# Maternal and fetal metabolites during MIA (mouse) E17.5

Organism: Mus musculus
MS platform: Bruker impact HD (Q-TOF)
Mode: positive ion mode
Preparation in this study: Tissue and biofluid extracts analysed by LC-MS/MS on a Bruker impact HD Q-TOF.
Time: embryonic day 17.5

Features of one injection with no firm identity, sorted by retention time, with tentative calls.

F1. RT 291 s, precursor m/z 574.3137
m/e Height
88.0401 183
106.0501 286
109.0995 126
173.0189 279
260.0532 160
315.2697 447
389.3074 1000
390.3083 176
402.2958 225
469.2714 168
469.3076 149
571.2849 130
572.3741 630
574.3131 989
Composition C28H49NO9P+; not identified further. A better scan would help confirm this.

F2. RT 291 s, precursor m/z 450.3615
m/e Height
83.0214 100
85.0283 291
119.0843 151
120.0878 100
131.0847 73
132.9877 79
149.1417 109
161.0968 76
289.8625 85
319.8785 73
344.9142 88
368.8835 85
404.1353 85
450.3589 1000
Low-mass fragments fit 131.0847 C10H11+, 119.0843 C9H11+, 85.0283 C4H5O2+. No confident formula. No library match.

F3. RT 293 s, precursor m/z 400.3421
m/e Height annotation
85.0283 394 C4H5O2+
144.1038 24
147.0824 15
313.1980 13
341.2676 93 C20H37O4+ (C3H9N lost)
380.4439 13
400.3425 1000 C23H46NO4+ precursor
Composition C23H46NO4+; not identified further. A better scan would help confirm this. Estimated probability 0.98.
